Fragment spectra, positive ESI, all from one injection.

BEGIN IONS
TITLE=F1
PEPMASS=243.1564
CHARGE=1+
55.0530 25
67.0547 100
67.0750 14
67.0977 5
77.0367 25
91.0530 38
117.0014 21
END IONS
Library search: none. No confident formula. By mass alone: 55.0530 C4H7+. tR 94 s.

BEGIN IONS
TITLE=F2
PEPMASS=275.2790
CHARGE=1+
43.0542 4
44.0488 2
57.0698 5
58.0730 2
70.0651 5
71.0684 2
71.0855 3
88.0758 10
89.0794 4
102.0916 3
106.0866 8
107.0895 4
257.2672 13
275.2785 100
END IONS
Tentative composition C16H36NO2+. What was isolated is the M+1 isotope of that ion. tR 95 s.

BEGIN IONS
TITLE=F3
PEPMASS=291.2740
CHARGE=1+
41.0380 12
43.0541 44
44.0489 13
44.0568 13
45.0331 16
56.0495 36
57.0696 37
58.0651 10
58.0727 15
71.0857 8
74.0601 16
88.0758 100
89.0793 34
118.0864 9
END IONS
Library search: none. No confident formula. By mass alone: 118.0864 C5H12NO2+, 88.0758 C4H10NO+, 74.0601 C3H8NO+, 71.0857 C5H11+, 58.0651 C3H8N+, 57.0696 C4H9+, 56.0495 C3H6N+, 45.0331 C2H5O+, 44.0489 C2H6N+, 43.0541 C3H7+, 41.0380 C3H5+. tR 98 s.

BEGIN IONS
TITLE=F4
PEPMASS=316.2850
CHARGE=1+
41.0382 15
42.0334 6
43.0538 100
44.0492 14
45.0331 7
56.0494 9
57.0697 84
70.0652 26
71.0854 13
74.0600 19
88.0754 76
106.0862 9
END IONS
Ion C18H38NO3+, likely [M+H]+ of C18H37NO3; structure open. tR 101 s.
Peak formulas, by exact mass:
m/z 41.0382 C3H5+
m/z 42.0334 C2H4N+
m/z 43.0538 C3H7+
m/z 44.0492 C2H6N+
m/z 45.0331 C2H5O+
m/z 56.0494 C3H6N+
m/z 57.0697 C4H9+
m/z 70.0652 C4H8N+
m/z 71.0854 C5H11+
m/z 74.0600 C3H8NO+
m/z 88.0754 C4H10NO+
m/z 106.0862 C4H12NO2+

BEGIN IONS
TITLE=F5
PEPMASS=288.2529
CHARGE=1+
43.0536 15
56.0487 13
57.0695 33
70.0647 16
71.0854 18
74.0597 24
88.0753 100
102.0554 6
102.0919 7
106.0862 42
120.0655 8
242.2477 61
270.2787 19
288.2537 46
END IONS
Ion C16H34NO3+, likely [M+H]+ of C16H33NO3; structure open. Likely class: Carboxylic acids and derivatives. tR 106 s.
Peak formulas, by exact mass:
m/z 43.0536 C3H7+
m/z 56.0487 C3H6N+
m/z 57.0695 C4H9+
m/z 70.0647 C4H8N+
m/z 71.0854 C5H11+
m/z 74.0597 C3H8NO+
m/z 88.0753 C4H10NO+
m/z 102.0554 C4H8NO2+
m/z 102.0919 C5H12NO+
m/z 106.0862 C4H12NO2+
m/z 120.0655 C4H10NO3+
m/z 242.2477 C15H32NO+ (loss of CH2O2)
m/z 288.2537 C16H34NO3+ (precursor)
Structure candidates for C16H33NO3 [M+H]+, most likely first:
2-[dodecyl(2-hydroxyethyl)amino]acetic acid, CCCCCCCCCCCCN(CCO)CC(=O)O: 0.25
not listed: 0.75

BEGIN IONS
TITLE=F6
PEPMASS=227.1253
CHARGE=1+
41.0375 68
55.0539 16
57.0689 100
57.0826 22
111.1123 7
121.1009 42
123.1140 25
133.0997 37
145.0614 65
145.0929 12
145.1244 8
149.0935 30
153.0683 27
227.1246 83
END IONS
Tentative composition C10H20NaO4+. tR 110 s.
Peak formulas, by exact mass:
m/z 41.0375 C3H5+
m/z 55.0539 C4H7+
m/z 57.0689 C4H9+
m/z 121.1009 C9H13+
m/z 133.0997 C10H13+ (loss of H7NaO4)
m/z 149.0935 C8H14NaO+ (loss of C2H6O3)
m/z 227.1246 C10H20NaO4+ (precursor)

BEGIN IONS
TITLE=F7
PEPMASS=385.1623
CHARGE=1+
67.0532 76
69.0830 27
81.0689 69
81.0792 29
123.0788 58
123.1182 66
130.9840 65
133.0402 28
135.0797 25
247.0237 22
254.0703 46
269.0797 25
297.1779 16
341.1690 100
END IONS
Tentative composition C20H26NaO6+. tR 114 s.
Peak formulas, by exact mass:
m/z 67.0532 C5H7+
m/z 81.0689 C6H9+
m/z 123.0788 C6H12NaO+
m/z 135.0797 C9H11O+
m/z 269.0797 C14H14NaO4+
m/z 341.1690 C19H26NaO4+ (loss of CO2)

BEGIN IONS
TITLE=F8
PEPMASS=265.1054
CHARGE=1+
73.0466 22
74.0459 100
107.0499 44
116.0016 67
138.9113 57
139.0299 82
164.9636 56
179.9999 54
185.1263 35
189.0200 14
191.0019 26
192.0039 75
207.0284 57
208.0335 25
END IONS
Tentative composition C12H18NaO5+. A better scan would help confirm this. Some main peaks are unassigned, so the spectrum may be mixed. tR 118 s.

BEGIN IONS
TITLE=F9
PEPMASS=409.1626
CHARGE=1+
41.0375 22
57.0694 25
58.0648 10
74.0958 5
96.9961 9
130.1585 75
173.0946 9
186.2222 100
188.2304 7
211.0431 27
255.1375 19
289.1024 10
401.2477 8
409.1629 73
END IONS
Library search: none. Formula candidates: C16H29N2O8S+ (82% of fragment height). By mass alone: 130.1585 C8H20N+, 58.0648 C3H8N+, 57.0694 C4H9+, 41.0375 C3H5+. tR 118 s.

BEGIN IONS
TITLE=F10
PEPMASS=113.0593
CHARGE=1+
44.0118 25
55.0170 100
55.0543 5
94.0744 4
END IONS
Ion C6H9O2+, likely [M+H]+ of C6H8O2; structure open. tR 125 s.
Peak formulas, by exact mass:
m/z 55.0170 C3H3O+ (loss of C3H6O)
m/z 55.0543 C4H7+ (loss of C2H2O2)

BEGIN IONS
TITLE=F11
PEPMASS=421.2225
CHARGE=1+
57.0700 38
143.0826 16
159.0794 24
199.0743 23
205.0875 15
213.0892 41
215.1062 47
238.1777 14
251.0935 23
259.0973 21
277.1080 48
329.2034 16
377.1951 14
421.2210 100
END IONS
Tentative composition C23H33O7+. tR 125 s.
Peak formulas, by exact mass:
m/z 57.0700 C4H9+
m/z 159.0794 C11H11O+
m/z 199.0743 C13H11O2+
m/z 213.0892 C14H13O2+
m/z 215.1062 C14H15O2+
m/z 259.0973 C15H15O4+
m/z 277.1080 C15H17O5+
m/z 377.1951 C21H29O6+ (loss of C2H4O)
m/z 421.2210 C23H33O7+ (precursor)
Structure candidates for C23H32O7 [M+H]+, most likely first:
COc1ccc(C2CC(COC(C)=O)C(C(=O)OC(C)C)(C(=O)OC(C)C)C2)cc1: 0.14
not listed: 0.86

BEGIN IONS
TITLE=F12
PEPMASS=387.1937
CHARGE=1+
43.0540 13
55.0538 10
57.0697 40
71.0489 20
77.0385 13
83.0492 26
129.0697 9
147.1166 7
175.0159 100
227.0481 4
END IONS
Ion C19H32O6P+, likely [M+H]+ of C19H31O6P; structure open. tR 127 s.
Peak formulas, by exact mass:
m/z 43.0540 C3H7+
m/z 55.0538 C4H7+
m/z 57.0697 C4H9+
m/z 71.0489 C4H7O+
m/z 77.0385 C6H5+
m/z 83.0492 C5H7O+
m/z 129.0697 C10H9+
m/z 147.1166 C11H15+
m/z 175.0159 C6H8O4P+
Structure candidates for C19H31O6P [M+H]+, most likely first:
CC(C)(C)c1ccc(OP2(=O)OCC(CO)(CO)CO2)c(C(C)(C)C)c1 (in silico): 0.17
not listed: 0.83

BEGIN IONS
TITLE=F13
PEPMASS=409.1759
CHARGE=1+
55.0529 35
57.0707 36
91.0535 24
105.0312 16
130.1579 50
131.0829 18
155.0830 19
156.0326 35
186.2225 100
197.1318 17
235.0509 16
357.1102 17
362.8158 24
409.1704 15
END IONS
Tentative composition C21H26N2NaO5+. Another ion of the same compound would help confirm this. tR 130 s.
Peak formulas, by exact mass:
m/z 55.0529 C4H7+
m/z 57.0707 C4H9+
m/z 91.0535 C7H7+
m/z 105.0312 C5H6NaO+
m/z 130.1579 C8H20N+
m/z 197.1318 C15H17+
m/z 409.1704 C21H26N2NaO5+ (precursor)

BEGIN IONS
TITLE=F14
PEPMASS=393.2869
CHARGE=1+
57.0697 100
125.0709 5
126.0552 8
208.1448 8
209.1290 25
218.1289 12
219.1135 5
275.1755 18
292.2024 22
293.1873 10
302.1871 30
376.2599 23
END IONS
[M+NH4]+ of C21H33N3O3, probably CC(C)(C)C(=O)Nc1cc(NC(=O)C(C)(C)C)cc(NC(=O)C(C)(C)C)c1. tR 135 s.
Peak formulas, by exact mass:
m/z 57.0697 C4H9+ from *C(C)(C)C
m/z 125.0709 C6H9N2O+
m/z 126.0552 C6H8NO2+
m/z 208.1448 C11H18N3O+
m/z 209.1290 C11H17N2O2+
m/z 218.1289 C12H16N3O+
m/z 219.1135 C12H15N2O2+
m/z 275.1755 C16H23N2O2+ from *c1cc(NC(=O)C(C)(C)C)cc(NC(=O)C(C)(C)C)c1
m/z 302.1871 C19H26O3+•
m/z 376.2599 C21H34N3O3+ (loss of NH3)
Structure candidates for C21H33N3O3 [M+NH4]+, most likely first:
CC(C)(C)C(=O)Nc1cc(NC(=O)C(C)(C)C)cc(NC(=O)C(C)(C)C)c1: 0.71
CC(C)(C)C(=O)Nc1cccc(NC(=O)C(C)(C)C)c1NC(=O)C(C)(C)C: 0.04
not listed: 0.25

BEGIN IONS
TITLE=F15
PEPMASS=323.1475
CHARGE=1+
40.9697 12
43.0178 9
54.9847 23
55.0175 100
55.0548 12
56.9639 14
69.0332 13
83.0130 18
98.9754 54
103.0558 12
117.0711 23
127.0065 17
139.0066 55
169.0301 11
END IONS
Tentative composition C15H24NaO6+. A better scan would help confirm this. Some main peaks are unassigned, so the spectrum may be mixed. tR 135 s.

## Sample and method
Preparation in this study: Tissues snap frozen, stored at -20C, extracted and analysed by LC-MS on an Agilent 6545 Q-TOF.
Material: thapsigargicin
Run type: standard
Title: Thapsia Chemical Defense
Tags: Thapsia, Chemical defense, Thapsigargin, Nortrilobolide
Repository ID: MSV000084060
